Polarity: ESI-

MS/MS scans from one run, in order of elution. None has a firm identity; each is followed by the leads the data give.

{"title": "S1", "pepmass": 137.0236, "charge_state": "1-", "rt_s": 384, "collision_energy": 40, "peaks": [[137.023,100,"C7H5O3- (precursor)"],[109.028,3,"C6H5O2- (loss of CO)"],[93.033,55,"C6H5O- (loss of CO2)"]]}
Likely formula C7H6O3 ([M-H]-, ion C7H5O3-). A better scan would help confirm this.
Candidates for C7H6O3 [M-H]-, with the chance of each: Salicylic acid, O=C(O)c1ccccc1O (0.47) | 4-Hydroxybenzoic acid, O=C(O)c1ccc(O)cc1 (0.12) | O=C(O)C1=CC(=CO)C=C1 (0.07) | 3-hydroxybenzoic acid, O=C(O)c1cccc(O)c1 (0.06) | none of these (0.28)

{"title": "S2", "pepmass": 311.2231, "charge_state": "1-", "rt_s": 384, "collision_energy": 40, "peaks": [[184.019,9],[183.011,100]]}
Composition C18H31O4-; not identified further. The spectrum may be mixed.

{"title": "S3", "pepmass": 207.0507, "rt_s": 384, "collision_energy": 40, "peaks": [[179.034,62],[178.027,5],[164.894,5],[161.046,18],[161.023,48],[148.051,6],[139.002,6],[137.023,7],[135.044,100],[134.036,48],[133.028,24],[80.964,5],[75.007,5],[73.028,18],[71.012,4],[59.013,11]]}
Best ion formula, uncertain: C7H11O7-. Another ion of the same compound would help confirm this. The spectrum may be mixed.

{"title": "S4", "pepmass": 217.0175, "rt_s": 384, "collision_energy": 40, "peaks": [[217.016,62,"C8H9O5S- (precursor)"],[187.107,8],[137.060,100,"C8H9O2- (loss of SO3)"],[130.086,6],[122.036,5],[80.963,5,"HO3S-"],[79.956,17]]}
Likely formula C8H10O5S ([M-H]-, ion C8H9O5S-).
Candidates for C8H10O5S [M-H]-, with the chance of each: 2-methoxy-4-methylphenol sulfate, COc1cc(C)ccc1OS(=O)(=O)O (0.21) | none of these (0.79)

{"title": "S5", "pepmass": 819.4259, "charge_state": "1-", "rt_s": 384, "collision_energy": 40, "peaks": [[819.424,62,"C38H59N8O12- (precursor)"],[773.394,8],[579.345,32],[239.064,10],[226.155,12],[213.124,63,"C10H17N2O3-"],[212.138,27,"C10H18N3O2-"],[169.134,32,"C9H17N2O-"],[167.117,8,"C9H15N2O-"],[153.065,21,"C7H9N2O2-"],[129.101,15,"C6H13N2O-"],[128.034,100,"C5H6NO3-"],[127.050,19,"C5H7N2O2-"],[116.070,26,"C5H10NO2-"],[114.055,7,"C5H8NO2-"],[113.069,13],[90.053,7],[82.029,23,"C4H4NO-"]]}
Likely formula C38H60N8O12 ([M-H]-, ion C38H59N8O12-). Class: Polypeptides.

{"title": "S6", "pepmass": 307.0731, "charge_state": "1-", "rt_s": 384, "collision_energy": 40, "peaks": [[307.070,99,"C17H11N2O4- (precursor)"],[263.082,98,"C16H11N2O2- (loss of CO2)"],[233.071,100,"C15H9N2O- (loss of C2H2O3)"],[227.110,14],[218.749,10],[205.076,66,"C14H9N2-"],[191.060,6,"C13H7N2-"],[94.028,6,"C5H4NO-"]]}
Likely Flazin, O=C(O)c1cc2c([nH]c3ccccc32)c(-c2ccc(CO)o2)n1 (C17H12N2O4, [M-H]-). Class: Harmala alkaloids.
Candidates for C17H12N2O4 [M-H]-, with the chance of each: Flazin, O=C(O)c1cc2c([nH]c3ccccc32)c(-c2ccc(CO)o2)n1 (0.74) | none of these (0.26)

{"title": "S7", "pepmass": 144.0658, "rt_s": 384, "collision_energy": 40, "peaks": [[116.050,79],[100.075,100,"C5H10NO- (loss of CO2)"],[88.039,55,"C3H6NO2- (loss of C3H4O)"],[79.956,47]]}
Best ion formula, uncertain: C6H10NO3-. The spectrum may be mixed.

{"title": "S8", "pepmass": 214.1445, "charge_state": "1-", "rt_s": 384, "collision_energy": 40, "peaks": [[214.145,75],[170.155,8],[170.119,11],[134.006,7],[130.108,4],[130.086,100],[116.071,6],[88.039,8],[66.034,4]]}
Ranked ion formulas (unconfirmed): C11H20NO3- (score 0.82, explains 63%). Top candidate: [M-H]- of C11H21NO3. Assuming C11H20NO3-: main product ions: 170.155 C10H20NO-, 130.086 C6H12NO2-, 116.071 C5H10NO2-, 88.039 C3H6NO2-, 66.034 C4H4N-. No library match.

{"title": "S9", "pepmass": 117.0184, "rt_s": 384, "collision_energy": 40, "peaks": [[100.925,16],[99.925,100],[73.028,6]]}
Composition C4H5O4-; not identified further. The spectrum may be mixed.

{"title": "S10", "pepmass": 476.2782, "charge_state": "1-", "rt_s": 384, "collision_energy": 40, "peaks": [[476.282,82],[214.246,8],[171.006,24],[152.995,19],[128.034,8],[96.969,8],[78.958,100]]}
Ranked ion formulas (unconfirmed): C23H43NO7P- (score 0.83, explains 73%). Top candidate: [M-H]- of C23H44NO7P. Assuming C23H43NO7P-: main product ions: 171.006 C3H8O6P-, 152.995 C3H6O5P-, 128.034 C5H6NO3-, 96.969 H2O4P-, 78.958 O3P-. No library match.

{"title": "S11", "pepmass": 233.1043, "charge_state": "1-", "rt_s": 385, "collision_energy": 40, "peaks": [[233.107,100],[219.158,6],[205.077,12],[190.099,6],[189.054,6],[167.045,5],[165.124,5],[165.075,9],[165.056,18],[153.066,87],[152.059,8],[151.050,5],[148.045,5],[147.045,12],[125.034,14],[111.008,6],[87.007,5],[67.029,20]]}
Fragments with one fitting formula: 67.029 C3H3N2-. Ranked ion formulas (unconfirmed): C11H13N4O2- (score 0.33, explains 49%). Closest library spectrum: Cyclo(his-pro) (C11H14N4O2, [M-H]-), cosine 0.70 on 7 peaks; too weak to name it.

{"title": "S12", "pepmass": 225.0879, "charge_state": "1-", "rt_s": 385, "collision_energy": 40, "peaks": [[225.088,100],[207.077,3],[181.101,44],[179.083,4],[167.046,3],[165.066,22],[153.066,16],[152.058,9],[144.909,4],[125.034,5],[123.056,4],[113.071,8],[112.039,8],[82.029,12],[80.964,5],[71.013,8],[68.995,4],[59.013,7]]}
Losses from the precursor: C2H4O2 to 165.066. Fragments with one fitting formula: 113.071 C5H9N2O-, 112.039 C5H6NO2-, 71.013 C3H3O2-, 59.013 C2H3O2-. No confident formula. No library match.

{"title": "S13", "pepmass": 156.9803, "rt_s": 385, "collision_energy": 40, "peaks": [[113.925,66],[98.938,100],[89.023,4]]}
Reads as inorganic or metal-containing ion.

{"title": "S14", "pepmass": 139.0062, "rt_s": 385, "collision_energy": 40, "peaks": [[139.005,48,"C3H7O4S- (precursor)"],[96.959,100,"HO4S- (loss of C3H6)"]]}
Likely formula C3H8O4S ([M-H]-, ion C3H7O4S-). A better scan would help confirm this.

{"title": "S15", "pepmass": 265.1483, "charge_state": "1-", "rt_s": 385, "collision_energy": 40, "peaks": [[265.147,99,"C12H25O4S- (precursor)"],[221.081,10],[96.959,100,"HO4S-"]]}
[M-H]- of C12H26O4S; a weak lead is Dodecyl sulfate, CCCCCCCCCCCCOS(=O)(=O)O or something close to it. Class: Organic sulfuric acids and derivatives.
Candidates for C12H26O4S [M-H]-, with the chance of each: Dodecyl sulfate, CCCCCCCCCCCCOS(=O)(=O)O (0.52) | none of these (0.48)

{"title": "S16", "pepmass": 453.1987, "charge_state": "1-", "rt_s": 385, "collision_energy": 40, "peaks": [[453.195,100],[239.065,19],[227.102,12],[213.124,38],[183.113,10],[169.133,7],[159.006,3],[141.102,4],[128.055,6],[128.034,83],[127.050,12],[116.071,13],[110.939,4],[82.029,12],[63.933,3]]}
Probably not a sample metabolite as such: magnesium adduct ion, MgC18H36NO8Cl-.

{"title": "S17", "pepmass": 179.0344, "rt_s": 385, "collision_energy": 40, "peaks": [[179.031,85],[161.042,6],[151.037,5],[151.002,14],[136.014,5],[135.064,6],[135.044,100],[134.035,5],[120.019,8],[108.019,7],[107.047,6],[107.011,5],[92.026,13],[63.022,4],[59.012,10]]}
Losses from the precursor: C2H4 to 151.002, CO2 to 135.044. Ranked ion formulas (unconfirmed): C9H7O4- (score 0.94, explains 47%). Top candidate: [M-H]- of C9H8O4. Assuming C9H7O4-: fragments: 135.044 C8H7O2-, 63.022 C5H3-. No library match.

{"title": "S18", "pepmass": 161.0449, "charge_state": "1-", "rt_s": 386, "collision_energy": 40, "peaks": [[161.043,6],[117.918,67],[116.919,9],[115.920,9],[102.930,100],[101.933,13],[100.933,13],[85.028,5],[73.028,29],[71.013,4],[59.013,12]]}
Best ion formula, uncertain: C6H9O5-. Much of the strong signal is not assigned to this ion. The spectrum may be mixed.

{"title": "S19", "pepmass": 528.2830, "charge_state": "1-", "rt_s": 386, "collision_energy": 40, "peaks": [[528.282,100,"C27H38N5O6- (precursor)"],[313.195,3,"C24H25-"],[300.138,4],[227.139,42,"C11H19N2O3-"],[183.149,11,"C10H19N2O-"],[170.094,6],[130.086,12,"C6H12NO2-"],[116.927,4],[113.071,11,"C5H9N2O-"],[111.106,3],[100.933,4],[77.944,2],[73.040,5,"C2H5N2O-"]]}
[M-H]- of C27H39N5O6; a weak lead is CCC(C)C(NC(=O)C1CCCN1C(=O)C(Cc1ccccc1)NC(=O)C1CCCN1C(=O)CN)C(=O)O or something close to it. Class: Polypeptides.
Candidates for C27H39N5O6 [M-H]-, with the chance of each: CC(C)CC(NC(=O)C1CCCN1C(=O)C(Cc1ccccc1)NC(=O)C1CCCN1C(=O)CN)C(=O)O (0.16) | CCC(C)C(NC(=O)C1CCCN1C(=O)C(Cc1ccccc1)NC(=O)C1CCCN1C(=O)CN)C(=O)O (0.08) | none of these (0.76)

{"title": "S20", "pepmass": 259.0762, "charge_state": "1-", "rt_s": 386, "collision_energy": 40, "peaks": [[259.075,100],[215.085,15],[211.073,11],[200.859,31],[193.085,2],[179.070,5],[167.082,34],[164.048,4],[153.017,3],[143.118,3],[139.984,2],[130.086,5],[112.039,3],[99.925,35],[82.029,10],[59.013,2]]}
Best ion formula, uncertain: C10H15N2O4S-.

{"title": "S21", "pepmass": 485.2826, "charge_state": "1-", "rt_s": 386, "collision_energy": 40, "peaks": [[485.281,100,"C29H42O4P- (precursor)"],[469.247,9,"C28H38O4P- (loss of CH4)"],[280.123,3],[216.942,4],[174.075,2],[127.050,2],[78.958,3,"O3P-"],[62.963,6],[53.918,2]]}
Tentatively CC(C)(C)c1cc2c(c(C(C)(C)C)c1)OP(=O)(O)Oc1c(cc(C(C)(C)C)cc1C(C)(C)C)C2 (C29H43O4P, [M-H]-). Class: Organic phosphoric acids and derivatives.
Candidates for C29H43O4P [M-H]-, with the chance of each: CC(C)(C)c1cc2c(c(C(C)(C)C)c1)OP(=O)(O)Oc1c(cc(C(C)(C)C)cc1C(C)(C)C)C2 (0.62) | none of these (0.38)

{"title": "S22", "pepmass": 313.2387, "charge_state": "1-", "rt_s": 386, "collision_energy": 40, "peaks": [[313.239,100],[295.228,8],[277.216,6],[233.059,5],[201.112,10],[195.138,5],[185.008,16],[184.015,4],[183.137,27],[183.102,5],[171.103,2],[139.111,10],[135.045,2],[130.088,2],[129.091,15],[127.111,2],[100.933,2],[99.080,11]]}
Losses from the precursor: H2O to 295.228, 2 H2O to 277.216. No confident formula. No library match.

{"title": "S23", "pepmass": 328.1516, "rt_s": 386, "collision_energy": 40, "peaks": [[298.141,18,"C13H20N3O5- (loss of CH2O)"],[284.123,89,"C12H18N3O5- (loss of C2H4O)"],[223.108,17,"C11H15N2O3-"],[209.092,31,"C10H13N2O3-"],[166.085,12,"C9H12NO2-"],[154.015,12],[141.066,24,"C6H9N2O2-"],[139.086,13,"C7H11N2O-"],[134.046,18,"C4H8NO4-"],[129.102,100,"C6H13N2O-"],[128.034,12,"C5H6NO3-"],[127.050,45,"C5H7N2O2-"],[116.922,11],[116.071,68,"C5H10NO2-"],[101.933,17],[100.932,13],[82.028,15,"C4H4NO-"],[74.024,85,"C2H4NO2-"]]}
Likely formula C14H23N3O6 ([M-H]-, ion C14H22N3O6-).
Candidates, with the chance of each: CC(C)C(NC(=O)C1CCC(=O)N1)C(=O)NC(C(=O)O)C(C)O as [M-H]- (in silico) (0.07) | Glu-Val-Thr, CC(C)C(NC(=O)C(N)CCC(=O)O)C(=O)NC(C(=O)O)C(C)O as [M-H-H2O]- (0.05) | none of these (0.88)

{"title": "S24", "pepmass": 416.2656, "charge_state": "1-", "rt_s": 386, "collision_energy": 40, "peaks": [[416.262,34,"C21H38NO7- (precursor)"],[398.117,11],[386.254,6,"C20H36NO6- (loss of CH2O)"],[287.085,5],[257.078,5],[146.045,30,"C5H8NO4-"],[140.034,26,"C6H6NO3-"],[128.034,100,"C5H6NO3-"],[127.050,6],[102.055,16,"C4H8NO2-"],[88.039,5,"C3H6NO2-"],[87.008,12,"C3H3O3-"],[74.024,23,"C2H4NO2-"]]}
Best ion formula, uncertain: C21H38NO7-. The spectrum may be mixed.

{"title": "S25", "pepmass": 325.1844, "charge_state": "1-", "rt_s": 387, "collision_energy": 40, "peaks": [[325.184,100,"C18H29O3S- (precursor)"],[197.027,2,"C9H9O3S-"],[184.018,3],[183.011,43,"C8H7O3S-"],[170.003,2]]}
[M-H]- of C18H30O3S; a weak lead is 4-dodecan-6-ylbenzenesulfonic acid, CCCCCCC(CCCCC)c1ccc(S(=O)(=O)O)cc1 or something close to it. Class: Benzene and substituted derivatives.
Candidates for C18H30O3S [M-H]-, with the chance of each: 4-dodecan-3-ylbenzenesulfonic acid, CCCCCCCCCC(CC)c1ccc(S(=O)(=O)O)cc1 (0.30) | 4-dodecan-2-ylbenzenesulfonic acid, CCCCCCCCCCC(C)c1ccc(S(=O)(=O)O)cc1 (0.09) | 4-dodecan-6-ylbenzenesulfonic acid, CCCCCCC(CCCCC)c1ccc(S(=O)(=O)O)cc1 (0.03) | 4-(4,6,8-trimethylnonan-3-yl)benzenesulfonic acid, CCC(c1ccc(S(=O)(=O)O)cc1)C(C)CC(C)CC(C)C (0.03) | none of these (0.55)
